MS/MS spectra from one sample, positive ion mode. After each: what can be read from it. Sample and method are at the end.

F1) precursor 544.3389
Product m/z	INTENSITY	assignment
104.1069	0.15	C5H14NO+
124.9998	0.06	C2H6O4P+
184.0729	1.00
185.0743	0.05
483.2462	0.14
484.2504	0.05
526.3263	0.05	C28H49NO6P+ loss of H2O
544.3382	0.15	C28H51NO7P+ precursor
-> Likely the lipid LPC 20:4 (C28H50NO7P, [M+H]+). Estimated probability 0.89. Observed at 509 s.

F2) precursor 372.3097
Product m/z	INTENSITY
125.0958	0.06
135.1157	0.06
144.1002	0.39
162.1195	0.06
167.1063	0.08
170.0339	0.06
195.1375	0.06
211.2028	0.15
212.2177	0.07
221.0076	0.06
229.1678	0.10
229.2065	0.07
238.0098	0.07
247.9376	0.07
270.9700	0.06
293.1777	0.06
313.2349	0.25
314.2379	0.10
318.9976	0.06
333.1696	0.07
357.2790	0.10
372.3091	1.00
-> Tentative composition C21H42NO4+. Observed at 505 s.

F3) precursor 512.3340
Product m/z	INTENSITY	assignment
104.1072	0.28	C5H14NO+
125.0006	0.06
131.0856	0.07	C10H11+
184.0736	1.00
185.0777	0.09
186.0736	0.07
234.9980	0.05
244.1715	0.05
258.1086	0.04	C8H21NO6P+
328.1189	0.05
339.0819	0.04
358.2745	0.04	C23H36NO2+
363.9402	0.05
431.2461	0.09
449.2606	0.07
512.3306	0.23	C24H51NO8P+ precursor
-> Tentatively the lipid LPC 16:0;O (C24H50NO8P, [M+H]+). Estimated probability 0.84. Observed at 482 s.

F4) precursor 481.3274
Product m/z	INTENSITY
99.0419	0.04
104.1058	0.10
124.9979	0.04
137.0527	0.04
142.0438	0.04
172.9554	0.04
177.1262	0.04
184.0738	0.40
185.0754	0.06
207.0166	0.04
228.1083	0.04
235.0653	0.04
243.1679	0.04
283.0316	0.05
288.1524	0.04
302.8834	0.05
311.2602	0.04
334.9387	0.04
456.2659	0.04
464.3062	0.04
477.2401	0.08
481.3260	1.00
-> Small ions: 104.1058 C5H14NO+. Commonly read as 104.1058 (choline), though other structures fit. No formula scored well. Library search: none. Observed at 491 s.

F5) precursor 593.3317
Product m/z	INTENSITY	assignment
124.0756	0.13	C7H10NO+
138.0907	0.05	C8H12NO+
180.1016	1.00	C10H14NO2+
181.1042	0.25
303.1695	0.58	C17H23N2O3+
303.2319	0.05	C20H31O2+
304.1709	0.11
343.1624	0.19
344.1695	0.15	C14H24N4O6+•
468.2489	0.11
469.2485	0.05	C30H33N2O3+
-> Tentatively Urobilinogen, CCC1=C(C)C(Cc2[nH]c(Cc3[nH]c(CC4NC(=O)C(C)=C4CC)c(C)c3CCC(=O)O)c(CCC(=O)O)c2C)NC1=O (C33H44N4O6, [M+H]+). Class: Tetrapyrroles and derivatives. Estimated probability 0.62. Observed at 415 s.
Candidates for C33H44N4O6 [M+H]+, with the chance of each: Urobilinogen, CCC1=C(C)C(Cc2[nH]c(Cc3[nH]c(CC4NC(=O)C(C)=C4CC)c(C)c3CCC(=O)O)c(CCC(=O)O)c2C)NC1=O (0.62); CCC1=C(C)C(Cc2[nH]c(Cc3[nH]c(CC4NC(=O)C(CC)=C4C)c(C)c3CCC(=O)O)c(CCC(=O)O)c2C)NC1=O (0.06); other (0.32)

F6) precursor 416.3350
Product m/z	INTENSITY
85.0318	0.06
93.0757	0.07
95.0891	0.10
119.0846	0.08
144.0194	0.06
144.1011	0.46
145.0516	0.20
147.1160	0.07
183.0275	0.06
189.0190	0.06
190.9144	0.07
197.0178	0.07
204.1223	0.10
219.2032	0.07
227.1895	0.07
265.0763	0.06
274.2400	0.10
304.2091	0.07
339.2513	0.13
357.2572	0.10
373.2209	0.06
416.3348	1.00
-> Tentatively the lipid CAR 16:0;O (C23H45NO5, [M+H]+). Observed at 497 s.

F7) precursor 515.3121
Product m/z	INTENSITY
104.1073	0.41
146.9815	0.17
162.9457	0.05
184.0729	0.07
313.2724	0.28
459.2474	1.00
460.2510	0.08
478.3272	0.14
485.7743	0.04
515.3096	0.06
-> Precursor loses C4H8 to 459.2474. Small ions: 104.1073 C5H14NO+. Commonly read as 104.1073 (choline), though other structures fit. No formula scored well. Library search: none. Observed at 519 s.

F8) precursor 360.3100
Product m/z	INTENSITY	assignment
95.0849	0.08	C7H11+
97.0636	0.06	C6H9O+
107.0853	0.09	C8H11+
121.1020	0.06	C9H13+
159.1155	0.08	C12H15+
166.1352	0.05
192.9549	0.08
233.1559	0.06
252.2673	0.13	C17H34N+
254.2859	0.17
255.2815	0.07
264.2672	0.84	C18H34N+ loss of C2H8O4
265.2525	0.20	C18H33O+ loss of C2H9NO3
266.2660	0.07
270.2803	0.11	C17H36NO+ loss of C3H6O3
282.2781	1.00	C18H36NO+ loss of C2H6O3
283.2819	0.21
300.2877	0.22	C18H38NO2+ loss of C2H4O2
301.2838	0.06
306.2748	0.09
324.2883	0.15	C20H38NO2+ loss of 2 H2O
342.2981	0.25	C20H40NO3+ loss of H2O
-> Tentatively the lipid Cer 20:0;O3 (C20H41NO4, [M+H]+). Estimated probability 0.65. Observed at 526 s.

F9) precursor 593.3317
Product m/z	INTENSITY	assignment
124.0753	0.06	C7H10NO+
180.1014	1.00	C10H14NO2+
181.1052	0.09
303.1704	0.42	C17H23N2O3+
304.1732	0.08
343.1647	0.12	C19H23N2O4+
344.1684	0.07
468.2445	0.05
-> Tentatively Urobilinogen, CCC1=C(C)C(Cc2[nH]c(Cc3[nH]c(CC4NC(=O)C(C)=C4CC)c(C)c3CCC(=O)O)c(CCC(=O)O)c2C)NC1=O (C33H44N4O6, [M+H]+). Class: Tetrapyrroles and derivatives. Estimated probability 0.65. Observed at 421 s.
Candidates for C33H44N4O6 [M+H]+, with the chance of each: Urobilinogen, CCC1=C(C)C(Cc2[nH]c(Cc3[nH]c(CC4NC(=O)C(C)=C4CC)c(C)c3CCC(=O)O)c(CCC(=O)O)c2C)NC1=O (0.65); CCC1=C(C)C(Cc2[nH]c(Cc3[nH]c(CC4NC(=O)C(CC)=C4C)c(C)c3CCC(=O)O)c(CCC(=O)O)c2C)NC1=O (0.06); other (0.29)

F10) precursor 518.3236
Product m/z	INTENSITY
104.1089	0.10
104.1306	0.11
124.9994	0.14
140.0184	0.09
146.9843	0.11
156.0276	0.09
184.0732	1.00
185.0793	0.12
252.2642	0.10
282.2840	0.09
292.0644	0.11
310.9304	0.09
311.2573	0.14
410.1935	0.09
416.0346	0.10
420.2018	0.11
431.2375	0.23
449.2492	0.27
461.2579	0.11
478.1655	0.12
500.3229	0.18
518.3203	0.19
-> Tentatively the lipid LPC 18:3 (C26H48NO7P, [M+H]+). Observed at 486 s.

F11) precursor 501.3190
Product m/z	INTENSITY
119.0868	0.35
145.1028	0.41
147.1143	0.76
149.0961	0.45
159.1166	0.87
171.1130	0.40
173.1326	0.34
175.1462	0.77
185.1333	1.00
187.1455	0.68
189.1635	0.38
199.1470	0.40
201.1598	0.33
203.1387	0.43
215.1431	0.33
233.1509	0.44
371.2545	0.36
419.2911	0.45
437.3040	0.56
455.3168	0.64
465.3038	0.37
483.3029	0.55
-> The ion is C30H45O6+. Observed at 442 s.

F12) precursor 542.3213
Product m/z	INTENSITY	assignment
104.1069	0.24	C5H14NO+
146.9811	0.23	C2H5NaO4P+
184.0727	0.46
337.2730	0.11	C21H37O3+
439.2194	0.04	C21H37NaO6P+
483.2476	1.00	C23H41NaO7P+ loss of C3H9N
484.2496	0.29
485.2532	0.06
542.3213	0.16	C26H50NNaO7P+ precursor
-> Likely formula C26H50NO7P ([M+Na]+, ion C26H50NNaO7P+). Class: Glycerophospholipids. Estimated probability 0.97. Observed at 506 s.

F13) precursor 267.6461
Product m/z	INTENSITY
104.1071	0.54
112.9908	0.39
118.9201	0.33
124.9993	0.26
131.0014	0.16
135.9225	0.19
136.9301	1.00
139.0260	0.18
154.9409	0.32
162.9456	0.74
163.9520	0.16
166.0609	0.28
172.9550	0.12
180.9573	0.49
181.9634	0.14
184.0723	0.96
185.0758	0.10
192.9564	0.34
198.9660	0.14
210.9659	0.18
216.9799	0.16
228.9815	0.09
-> Likely inorganic or metal-containing ion. This scan alone may not settle the call. Estimated probability 0.76. Observed at 519 s.

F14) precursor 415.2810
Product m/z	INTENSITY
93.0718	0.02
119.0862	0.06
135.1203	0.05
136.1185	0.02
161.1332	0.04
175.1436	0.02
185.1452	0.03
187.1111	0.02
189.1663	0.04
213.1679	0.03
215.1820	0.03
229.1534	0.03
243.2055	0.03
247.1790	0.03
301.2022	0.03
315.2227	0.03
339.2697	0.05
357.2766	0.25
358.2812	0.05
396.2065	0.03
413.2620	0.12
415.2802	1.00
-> Tentatively ChenoDeoxyCholic acid, CC(CCC(=O)O)C1CCC2C3C(O)CC4CC(O)CCC4(C)C3CCC12C or a related isomer (C24H40O4, [M+Na]+). Observed at 475 s.

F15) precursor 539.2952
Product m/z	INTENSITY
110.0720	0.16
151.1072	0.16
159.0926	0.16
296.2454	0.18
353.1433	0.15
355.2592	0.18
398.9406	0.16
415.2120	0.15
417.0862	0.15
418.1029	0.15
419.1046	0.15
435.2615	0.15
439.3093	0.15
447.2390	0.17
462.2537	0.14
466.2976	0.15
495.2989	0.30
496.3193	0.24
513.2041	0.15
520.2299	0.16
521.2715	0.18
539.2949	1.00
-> Tentative composition C30H44NaO7+. This scan alone may not settle the call. Much of the strong signal is not assigned to this ion. Observed at 412 s.

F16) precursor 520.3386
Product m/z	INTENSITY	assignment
104.1068	0.17	C5H14NO+
124.9990	0.05	C2H6O4P+
146.9812	0.18
184.0730	1.00
185.0751	0.06
313.2715	0.13	C19H37O3+
459.2474	0.09
518.3184	0.04
520.3395	0.14	C26H51NO7P+ precursor
-> Tentatively the lipid LPC 18:2 (C26H50NO7P, [M+H]+). Estimated probability 0.54. Observed at 511 s.

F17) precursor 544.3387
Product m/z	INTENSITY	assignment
104.1068	0.19	C5H14NO+
125.0000	0.05	C2H6O4P+
184.0728	1.00
185.0759	0.07
483.2456	0.14
484.2507	0.04
526.3306	0.05	C28H49NO6P+ loss of H2O
544.3373	0.15	C28H51NO7P+ precursor
-> Likely the lipid LPC 20:4 (C28H50NO7P, [M+H]+). Estimated probability 0.88. Observed at 511 s.

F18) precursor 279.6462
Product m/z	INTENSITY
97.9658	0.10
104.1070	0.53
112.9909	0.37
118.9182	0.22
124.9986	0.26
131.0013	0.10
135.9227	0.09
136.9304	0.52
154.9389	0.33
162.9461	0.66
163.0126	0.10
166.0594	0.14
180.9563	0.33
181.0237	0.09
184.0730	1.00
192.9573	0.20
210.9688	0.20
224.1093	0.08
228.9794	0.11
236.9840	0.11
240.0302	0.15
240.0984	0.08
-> No formula scored well. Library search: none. Observed at 506 s.

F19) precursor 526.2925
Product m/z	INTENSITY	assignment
93.0692	0.12	C7H9+
105.0696	0.11	C8H9+
107.0831	0.14
109.1021	0.09
117.0699	0.11	C9H9+
119.0850	0.17	C9H11+
121.1012	0.10	C9H13+
131.0838	0.20
133.0989	0.11
145.1004	0.20	C11H13+
159.1162	0.09	C12H15+
161.1303	0.09
173.1305	0.13
184.0732	0.24
216.0607	0.10
354.2777	0.19
385.2718	0.73	C25H37O3+
386.2744	0.20
387.2863	1.00	C25H39O3+
388.2914	0.14
478.3230	0.08
481.2289	0.17
-> Tentative composition C27H45NO7P+. Class: Glycerophospholipids. Estimated probability 0.89. Observed at 512 s.

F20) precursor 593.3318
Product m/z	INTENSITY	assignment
124.0744	0.06
180.1019	1.00	C10H14NO2+
181.1039	0.14
303.1693	0.37	C17H23N2O3+
304.1726	0.10
343.1656	0.08	C19H23N2O4+
344.1702	0.05
468.2456	0.08	C26H34N3O5+
-> Tentatively Urobilinogen, CCC1=C(C)C(Cc2[nH]c(Cc3[nH]c(CC4NC(=O)C(C)=C4CC)c(C)c3CCC(=O)O)c(CCC(=O)O)c2C)NC1=O (C33H44N4O6, [M+H]+). Class: Tetrapyrroles and derivatives. Estimated probability 0.65. Observed at 419 s.
Candidates for C33H44N4O6 [M+H]+, with the chance of each: Urobilinogen, CCC1=C(C)C(Cc2[nH]c(Cc3[nH]c(CC4NC(=O)C(C)=C4CC)c(C)c3CCC(=O)O)c(CCC(=O)O)c2C)NC1=O (0.65); CCC1=C(C)C(Cc2[nH]c(Cc3[nH]c(CC4NC(=O)C(CC)=C4C)c(C)c3CCC(=O)O)c(CCC(=O)O)c2C)NC1=O (0.06); other (0.29)

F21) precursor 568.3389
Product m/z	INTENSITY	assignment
104.1073	0.22	C5H14NO+
124.9985	0.06	C2H6O4P+
146.9816	0.04
184.0731	1.00
185.0756	0.09
507.2477	0.19
508.2509	0.07
550.3257	0.05	C30H49NO6P+ loss of H2O
568.3375	0.18	C30H51NO7P+ precursor
-> Likely the lipid LPC 22:6 (C30H50NO7P, [M+H]+). Estimated probability 0.78. Observed at 512 s.

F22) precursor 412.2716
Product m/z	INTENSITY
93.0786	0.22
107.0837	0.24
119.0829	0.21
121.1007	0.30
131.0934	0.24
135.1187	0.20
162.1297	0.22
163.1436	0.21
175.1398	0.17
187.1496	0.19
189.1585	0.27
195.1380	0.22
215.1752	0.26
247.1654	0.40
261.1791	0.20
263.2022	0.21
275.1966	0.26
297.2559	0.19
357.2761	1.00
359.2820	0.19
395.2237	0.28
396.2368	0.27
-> Small ions: 121.1007 C9H13+. No formula scored well. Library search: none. Observed at 475 s.

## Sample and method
Species: Mus musculus
Mass spectrometer: maXis
Preparation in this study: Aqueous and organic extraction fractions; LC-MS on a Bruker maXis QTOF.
Extract: aqueous
Title: Mouse dataset
Keywords: Mouse
Accession: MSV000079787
